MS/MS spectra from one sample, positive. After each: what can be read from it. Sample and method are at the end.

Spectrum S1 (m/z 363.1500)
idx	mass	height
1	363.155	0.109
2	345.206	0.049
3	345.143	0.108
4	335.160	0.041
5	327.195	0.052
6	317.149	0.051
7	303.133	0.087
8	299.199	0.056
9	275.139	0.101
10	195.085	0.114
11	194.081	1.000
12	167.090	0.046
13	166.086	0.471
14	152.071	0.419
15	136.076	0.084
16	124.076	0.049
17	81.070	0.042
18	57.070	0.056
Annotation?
By mass alone: 57.070 C4H9+. Candidate ion formulas, none certain: C13H23N4O8+ (70% of fragment height). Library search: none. tR 145 s.

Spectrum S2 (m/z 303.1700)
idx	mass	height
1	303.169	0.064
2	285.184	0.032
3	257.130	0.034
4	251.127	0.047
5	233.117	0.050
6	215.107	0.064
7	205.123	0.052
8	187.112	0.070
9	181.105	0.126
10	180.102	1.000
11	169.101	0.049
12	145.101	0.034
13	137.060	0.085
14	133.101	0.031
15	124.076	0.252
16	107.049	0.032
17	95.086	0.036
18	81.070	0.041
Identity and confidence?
Best ion formula, uncertain: C17H23N2O3+. tR 146 s.
Fragment ions: 81.070 C6H9+ | 124.076 C7H10NO+ | 137.060 C8H9O2+ | 169.101 C13H13+ | 180.102 C10H14NO2+ | 187.112 C13H15O+ | 205.123 C13H17O2+ (loss of C4H6N2O) | 215.107 C14H15O2+ (loss of C3H8N2O) | 233.117 C14H17O3+ (loss of C3H6N2) | 303.169 C17H23N2O3+ precursor

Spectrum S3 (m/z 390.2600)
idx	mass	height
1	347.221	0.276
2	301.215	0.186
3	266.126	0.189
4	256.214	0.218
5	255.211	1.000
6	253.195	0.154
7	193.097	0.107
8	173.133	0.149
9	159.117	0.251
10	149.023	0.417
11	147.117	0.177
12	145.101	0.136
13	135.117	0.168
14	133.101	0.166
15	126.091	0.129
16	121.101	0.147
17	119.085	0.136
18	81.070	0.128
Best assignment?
By mass alone: 173.133 C13H17+, 159.117 C12H15+, 147.117 C11H15+, 145.101 C11H13+, 135.117 C10H15+, 133.101 C10H13+, 119.085 C9H11+, 81.070 C6H9+. No formula scored well. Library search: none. tR 147 s.

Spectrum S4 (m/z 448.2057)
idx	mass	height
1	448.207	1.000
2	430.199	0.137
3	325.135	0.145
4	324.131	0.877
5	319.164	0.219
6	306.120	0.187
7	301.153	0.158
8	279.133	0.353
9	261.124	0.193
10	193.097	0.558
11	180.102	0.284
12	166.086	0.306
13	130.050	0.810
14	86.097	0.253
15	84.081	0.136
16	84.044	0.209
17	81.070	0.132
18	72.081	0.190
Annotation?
Neutral losses: C5H7NO3 to 319.164. By mass alone: 130.050 C5H8NO3+, 86.097 C5H12N+, 84.081 C5H10N+, 84.044 C4H6NO+, 81.070 C6H9+, 72.081 C4H10N+. Candidate ion formulas, none certain: C22H30N3O7+ (96% of fragment height); C23H28F2N3O4+ (96% of fragment height); C20H31N3NaO7+ (92% of fragment height). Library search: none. tR 148 s.

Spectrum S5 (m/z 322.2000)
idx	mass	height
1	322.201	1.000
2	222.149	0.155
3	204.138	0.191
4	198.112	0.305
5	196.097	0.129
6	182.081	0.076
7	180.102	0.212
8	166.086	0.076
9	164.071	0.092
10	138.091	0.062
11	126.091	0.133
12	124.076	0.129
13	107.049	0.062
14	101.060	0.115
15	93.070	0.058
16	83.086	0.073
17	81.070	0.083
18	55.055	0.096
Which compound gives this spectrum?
Best ion formula, uncertain: C18H28NO4+. tR 148 s.
Fragment ions: 55.055 C4H7+ | 81.070 C6H9+ | 83.086 C6H11+ | 93.070 C7H9+ | 101.060 C5H9O2+ | 107.049 C7H7O+ | 124.076 C7H10NO+ | 126.091 C7H12NO+ | 138.091 C8H12NO+ | 164.071 C9H10NO2+ | 166.086 C9H12NO2+ | 180.102 C10H14NO2+ | 182.081 C9H12NO3+ | 196.097 C10H14NO3+ | 198.112 C10H16NO3+ | 204.138 C13H18NO+ | 222.149 C13H20NO2+ | 322.201 C18H28NO4+ precursor

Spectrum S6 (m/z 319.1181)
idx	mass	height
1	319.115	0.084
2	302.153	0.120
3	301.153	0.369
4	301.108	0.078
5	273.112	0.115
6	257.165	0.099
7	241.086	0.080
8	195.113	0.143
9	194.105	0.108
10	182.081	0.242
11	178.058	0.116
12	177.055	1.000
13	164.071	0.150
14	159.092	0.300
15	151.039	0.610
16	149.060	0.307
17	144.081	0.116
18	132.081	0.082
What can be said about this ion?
Likely formula C17H18O6 ([M+H]+, ion C17H19O6+). tR 149 s.
Ranked candidates for C17H18O6 [M+H]+: Erone, COc1cc(C(=O)C(CO)Oc2ccccc2OC)ccc1O, p=24% | COc1cc(C(=O)C(CO)c2ccc(O)c(OC)c2)ccc1O, p=19% | COc1ccc(C(=O)C(O)Cc2ccc(O)c(OC)c2)c(O)c1, p=9% | none of these, p=48%
Fragment ions: 149.060 C9H9O2+ | 151.039 C8H7O3+ | 177.055 C10H9O3+ | 241.086 C15H13O3+ (loss of C2H6O3) | 273.112 C16H17O4+ (loss of CH2O2) | 301.108 C17H17O5+ (loss of H2O) | 319.115 C17H19O6+ precursor

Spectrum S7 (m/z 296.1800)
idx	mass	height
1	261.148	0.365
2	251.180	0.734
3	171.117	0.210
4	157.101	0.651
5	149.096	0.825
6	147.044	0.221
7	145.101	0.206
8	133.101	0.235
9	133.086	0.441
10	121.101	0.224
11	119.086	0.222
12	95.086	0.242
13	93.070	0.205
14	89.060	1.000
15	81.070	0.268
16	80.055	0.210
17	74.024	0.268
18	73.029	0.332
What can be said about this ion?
By mass alone: 145.101 C11H13+, 133.101 C10H13+, 119.086 C9H11+, 95.086 C7H11+, 93.070 C7H9+, 89.060 C4H9O2+, 81.070 C6H9+, 74.024 C2H4NO2+, 73.029 C3H5O2+. No formula scored well. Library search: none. tR 151 s.

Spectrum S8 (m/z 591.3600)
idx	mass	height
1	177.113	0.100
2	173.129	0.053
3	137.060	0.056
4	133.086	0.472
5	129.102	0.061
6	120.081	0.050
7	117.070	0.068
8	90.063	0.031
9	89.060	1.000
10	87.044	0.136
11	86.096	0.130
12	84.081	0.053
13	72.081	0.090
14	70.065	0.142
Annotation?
By mass alone: 117.070 C9H9+, 89.060 C4H9O2+, 87.044 C4H7O2+, 86.096 C5H12N+, 84.081 C5H10N+, 72.081 C4H10N+, 70.065 C4H8N+. No formula scored well. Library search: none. tR 153 s.

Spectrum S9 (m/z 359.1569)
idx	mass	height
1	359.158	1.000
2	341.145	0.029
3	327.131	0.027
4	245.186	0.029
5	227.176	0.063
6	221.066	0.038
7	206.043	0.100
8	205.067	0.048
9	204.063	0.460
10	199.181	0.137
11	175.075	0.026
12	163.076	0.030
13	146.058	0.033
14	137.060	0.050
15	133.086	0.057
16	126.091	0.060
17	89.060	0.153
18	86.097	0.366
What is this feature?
Best ion formula, uncertain: C17H24N2NaO5+. tR 158 s.
Fragment ions: 86.097 C5H12N+ | 126.091 C7H12NO+ | 137.060 C8H9O2+ | 146.058 C7H9NNaO+ | 163.076 C10H11O2+ | 175.075 C11H11O2+ | 204.063 C9H11NNaO3+ | 206.043 C8H9NNaO4+ | 327.131 C16H20N2NaO4+ (loss of CH4O) | 359.158 C17H24N2NaO5+ precursor

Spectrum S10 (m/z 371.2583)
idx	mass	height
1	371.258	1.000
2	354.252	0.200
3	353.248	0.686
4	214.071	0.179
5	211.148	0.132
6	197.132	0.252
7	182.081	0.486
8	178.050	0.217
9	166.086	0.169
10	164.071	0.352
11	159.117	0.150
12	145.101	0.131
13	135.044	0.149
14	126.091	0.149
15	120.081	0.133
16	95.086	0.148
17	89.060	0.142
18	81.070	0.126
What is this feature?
Neutral losses: H2O to 353.248. By mass alone: 159.117 C12H15+, 145.101 C11H13+, 120.081 C8H10N+, 95.086 C7H11+, 89.060 C4H9O2+, 81.070 C6H9+. No formula scored well. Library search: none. tR 159 s.

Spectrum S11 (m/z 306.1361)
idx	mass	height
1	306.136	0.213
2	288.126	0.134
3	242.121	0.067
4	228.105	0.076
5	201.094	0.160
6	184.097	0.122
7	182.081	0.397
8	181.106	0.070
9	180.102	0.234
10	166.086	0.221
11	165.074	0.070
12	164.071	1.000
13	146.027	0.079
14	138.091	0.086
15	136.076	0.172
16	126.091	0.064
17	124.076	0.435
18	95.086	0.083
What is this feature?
Likely formula C13H23NO5S ([M+H]+, ion C13H24NO5S+). tR 159 s.
Fragment ions: 95.086 C7H11+ | 124.076 C7H10NO+ | 126.091 C7H12NO+ | 136.076 C8H10NO+ | 138.091 C8H12NO+ | 146.027 C5H8NO2S+ | 164.071 C9H10NO2+ | 166.086 C9H12NO2+ | 180.102 C10H14NO2+ | 182.081 C9H12NO3+ | 184.097 C9H14NO3+ | 201.094 C10H17O2S+ | 228.105 C11H18NO2S+ (loss of C2H6O3) | 242.121 C12H20NO2S+ (loss of CH2O2 + H2O) | 288.126 C13H22NO4S+ (loss of H2O) | 306.136 C13H24NO5S+ precursor

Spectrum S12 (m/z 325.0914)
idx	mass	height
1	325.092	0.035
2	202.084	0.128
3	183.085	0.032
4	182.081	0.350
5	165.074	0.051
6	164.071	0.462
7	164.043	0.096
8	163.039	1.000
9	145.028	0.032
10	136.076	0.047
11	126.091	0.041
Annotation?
[M+H-H2O]+ of C15H18O9; probably Caffeic acid hexoside, O=C(C=Cc1ccc(O)c(O)c1)OC1OC(CO)C(O)C(O)C1O or a near isomer. Likely class: Cinnamic acids and derivatives. tR 159 s.
Ranked candidates for C15H18O9 [M+H-H2O]+: Caffeic acid hexoside, O=C(C=Cc1ccc(O)c(O)c1)OC1OC(CO)C(O)C(O)C1O, p=18% | O=C(C=Cc1ccc(O)c(O)c1)OC1C(O)OC(CO)C(O)C1O, p=4% | O=CC(OC(=O)C=Cc1ccc(O)c(O)c1)C(O)C(O)C(O)CO, p=3% | none of these, p=75%
Fragment ions: 163.039 C9H7O3+ | 325.092 C15H17O8+ precursor

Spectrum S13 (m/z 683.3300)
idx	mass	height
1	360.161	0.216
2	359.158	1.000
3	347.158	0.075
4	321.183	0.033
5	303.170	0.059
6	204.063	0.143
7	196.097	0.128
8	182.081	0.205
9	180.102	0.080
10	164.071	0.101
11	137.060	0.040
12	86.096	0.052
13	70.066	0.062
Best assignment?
By mass alone: 86.096 C5H12N+, 70.066 C4H8N+. No formula scored well. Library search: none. tR 160 s.

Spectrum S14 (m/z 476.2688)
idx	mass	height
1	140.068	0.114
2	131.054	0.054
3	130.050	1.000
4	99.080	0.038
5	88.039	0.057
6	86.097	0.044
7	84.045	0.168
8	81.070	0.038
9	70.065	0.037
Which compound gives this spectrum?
By mass alone: 130.050 C5H8NO3+, 88.039 C3H6NO2+, 84.045 C4H6NO+. No formula scored well. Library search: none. tR 160 s.

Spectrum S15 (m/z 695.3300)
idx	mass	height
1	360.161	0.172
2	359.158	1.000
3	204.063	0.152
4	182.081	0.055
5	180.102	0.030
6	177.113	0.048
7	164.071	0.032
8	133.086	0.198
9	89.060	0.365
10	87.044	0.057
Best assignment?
By mass alone: 89.060 C4H9O2+, 87.044 C4H7O2+. No formula scored well. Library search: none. tR 160 s.

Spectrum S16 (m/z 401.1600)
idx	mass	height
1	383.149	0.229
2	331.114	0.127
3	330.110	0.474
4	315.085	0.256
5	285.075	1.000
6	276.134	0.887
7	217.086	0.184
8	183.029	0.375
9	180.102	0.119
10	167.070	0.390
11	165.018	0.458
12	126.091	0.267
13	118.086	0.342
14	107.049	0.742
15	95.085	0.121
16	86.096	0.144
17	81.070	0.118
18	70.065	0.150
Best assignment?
Neutral losses: H2O to 383.149. By mass alone: 118.086 C5H12NO2+, 95.085 C7H11+, 86.096 C5H12N+, 81.070 C6H9+, 70.065 C4H8N+. No formula scored well. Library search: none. tR 162 s.

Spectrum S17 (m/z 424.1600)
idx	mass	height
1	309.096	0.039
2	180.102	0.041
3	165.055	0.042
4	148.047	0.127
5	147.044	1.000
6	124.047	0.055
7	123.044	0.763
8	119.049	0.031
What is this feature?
Best ion formula, uncertain: C20H26NO9+. tR 166 s.
Fragment ions: 123.044 C7H7O2+ | 147.044 C9H7O2+ | 165.055 C9H9O3+ | 180.102 C10H14NO2+

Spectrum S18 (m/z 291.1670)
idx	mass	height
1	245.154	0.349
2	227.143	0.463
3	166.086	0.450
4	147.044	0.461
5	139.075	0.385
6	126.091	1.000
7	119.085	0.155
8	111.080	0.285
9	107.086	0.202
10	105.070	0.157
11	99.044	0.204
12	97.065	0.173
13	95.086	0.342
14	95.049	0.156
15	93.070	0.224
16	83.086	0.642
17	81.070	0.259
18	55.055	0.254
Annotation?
By mass alone: 119.085 C9H11+, 107.086 C8H11+, 105.070 C8H9+, 95.086 C7H11+, 93.070 C7H9+, 83.086 C6H11+, 81.070 C6H9+, 55.055 C4H7+. No formula scored well. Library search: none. tR 166 s.

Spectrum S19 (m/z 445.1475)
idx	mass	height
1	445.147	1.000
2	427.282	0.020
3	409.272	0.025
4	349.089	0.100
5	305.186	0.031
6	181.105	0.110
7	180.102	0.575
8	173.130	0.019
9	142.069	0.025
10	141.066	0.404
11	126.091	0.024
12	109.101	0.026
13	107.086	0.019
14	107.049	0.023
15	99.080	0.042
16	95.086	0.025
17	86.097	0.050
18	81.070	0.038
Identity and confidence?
By mass alone: 141.066 C6H9N2O2+, 86.097 C5H12N+, 81.070 C6H9+. No formula scored well. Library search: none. tR 167 s.

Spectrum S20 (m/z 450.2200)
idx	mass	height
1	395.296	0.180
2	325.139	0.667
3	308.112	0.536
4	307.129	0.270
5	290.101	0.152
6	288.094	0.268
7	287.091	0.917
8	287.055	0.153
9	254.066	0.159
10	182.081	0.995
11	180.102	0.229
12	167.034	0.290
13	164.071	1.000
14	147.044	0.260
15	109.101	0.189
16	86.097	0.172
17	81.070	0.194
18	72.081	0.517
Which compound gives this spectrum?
By mass alone: 109.101 C8H13+, 86.097 C5H12N+, 81.070 C6H9+, 72.081 C4H10N+. No formula scored well. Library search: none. tR 168 s.

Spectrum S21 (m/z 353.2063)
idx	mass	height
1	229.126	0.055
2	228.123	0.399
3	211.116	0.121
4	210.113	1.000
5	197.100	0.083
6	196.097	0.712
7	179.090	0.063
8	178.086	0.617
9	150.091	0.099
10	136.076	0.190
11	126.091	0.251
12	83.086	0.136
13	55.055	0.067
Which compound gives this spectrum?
By mass alone: 83.086 C6H11+, 55.055 C4H7+. Candidate ion formulas, none certain: C18H29N2O5+ (83% of fragment height). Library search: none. tR 173 s.

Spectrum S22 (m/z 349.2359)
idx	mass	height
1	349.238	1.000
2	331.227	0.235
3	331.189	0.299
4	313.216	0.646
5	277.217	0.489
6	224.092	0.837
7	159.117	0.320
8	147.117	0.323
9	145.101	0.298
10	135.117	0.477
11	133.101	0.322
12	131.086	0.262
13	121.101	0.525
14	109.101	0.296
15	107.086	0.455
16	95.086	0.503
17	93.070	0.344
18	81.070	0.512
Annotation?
Likely formula C21H32O4 ([M+H]+, ion C21H33O4+). tR 175 s.
Ranked candidates for C21H32O4 [M+H]+: Alfadolone, CC12CC(=O)C3C(CCC4CC(O)CCC43C)C1CCC2C(=O)CO, p=30% | CC12CCCCC1CCC1C2C2CC3(C(O)O2)C(C(=O)CO)CCC13, p=18% | CC(=O)C1(O)CCC2C3CCC4CC(O)CCC4(C)C3C(=O)CC21C, p=6% | CC1(O)OC2OC3CC24C(CCC14)C1CCC2CC(O)CCC2(C)C31, p=4% | CC12CCC(O)CC1CCC1C2CCC2(C)C1CC1OC12C(=O)CO, p=3% | none of these, p=39%
Fragment ions: 81.070 C6H9+ | 93.070 C7H9+ | 95.086 C7H11+ | 107.086 C8H11+ | 109.101 C8H13+ | 131.086 C10H11+ | 133.101 C10H13+ | 135.117 C10H15+ | 145.101 C11H13+ | 147.117 C11H15+ | 159.117 C12H15+ | 277.217 C18H29O2+ (loss of C3H4O2) | 313.216 C21H29O2+ (loss of 2 H2O) | 331.227 C21H31O3+ (loss of H2O) | 349.238 C21H33O4+ precursor

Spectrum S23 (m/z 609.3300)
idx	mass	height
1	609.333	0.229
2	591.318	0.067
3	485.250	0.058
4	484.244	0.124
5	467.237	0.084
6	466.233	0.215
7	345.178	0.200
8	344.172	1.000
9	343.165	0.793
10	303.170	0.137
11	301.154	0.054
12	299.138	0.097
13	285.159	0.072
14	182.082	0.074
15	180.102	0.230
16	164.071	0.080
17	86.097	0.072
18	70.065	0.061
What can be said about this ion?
Best ion formula, uncertain: C33H45N4O7+. Likely class: Tetrapyrroles and derivatives. tR 175 s.
Fragment ions: 70.065 C4H8N+ | 86.097 C5H12N+ | 164.071 C9H10NO2+ | 180.102 C10H14NO2+ | 182.082 C9H12NO3+ | 285.159 C17H21N2O2+ | 299.138 C17H19N2O3+ | 301.154 C17H21N2O3+ | 303.170 C17H23N2O3+ | 343.165 C19H23N2O4+ | 466.233 C26H32N3O5+ | 484.244 C26H34N3O6+ | 591.318 C33H43N4O6+ (loss of H2O) | 609.333 C33H45N4O7+ precursor

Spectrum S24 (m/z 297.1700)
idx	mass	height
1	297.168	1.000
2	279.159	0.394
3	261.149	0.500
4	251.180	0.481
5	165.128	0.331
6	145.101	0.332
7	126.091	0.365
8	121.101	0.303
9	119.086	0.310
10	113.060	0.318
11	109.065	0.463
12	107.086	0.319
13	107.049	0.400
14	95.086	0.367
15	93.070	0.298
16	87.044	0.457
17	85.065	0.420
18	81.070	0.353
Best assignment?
Best ion formula, uncertain: C16H25O5+. This scan alone may not settle the call. tR 175 s.
Fragment ions: 81.070 C6H9+ | 85.065 C5H9O+ | 87.044 C4H7O2+ | 93.070 C7H9+ | 95.086 C7H11+ | 107.049 C7H7O+ | 107.086 C8H11+ | 109.065 C7H9O+ | 113.060 C6H9O2+ | 119.086 C9H11+ | 145.101 C11H13+ | 165.128 C11H17O+ | 261.149 C16H21O3+ (loss of 2 H2O) | 279.159 C16H23O4+ (loss of H2O) | 297.168 C16H25O5+ precursor

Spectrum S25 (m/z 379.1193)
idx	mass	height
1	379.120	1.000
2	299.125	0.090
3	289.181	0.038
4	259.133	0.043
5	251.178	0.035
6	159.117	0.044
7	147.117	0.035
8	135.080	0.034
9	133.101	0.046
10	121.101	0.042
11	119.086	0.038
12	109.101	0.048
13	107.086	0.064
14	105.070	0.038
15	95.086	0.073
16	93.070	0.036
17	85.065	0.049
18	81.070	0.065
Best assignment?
By mass alone: 159.117 C12H15+, 147.117 C11H15+, 133.101 C10H13+, 119.086 C9H11+, 109.101 C8H13+, 107.086 C8H11+, 105.070 C8H9+, 95.086 C7H11+, 93.070 C7H9+, 85.065 C5H9O+, 81.070 C6H9+. No formula scored well. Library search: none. tR 176 s.

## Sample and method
Organism or sample type: Rattus norvegicus
MS platform: Q Exactive
Material: feces
Title: ONR RatStudy
Tags: Sleep Deprivation
MassIVE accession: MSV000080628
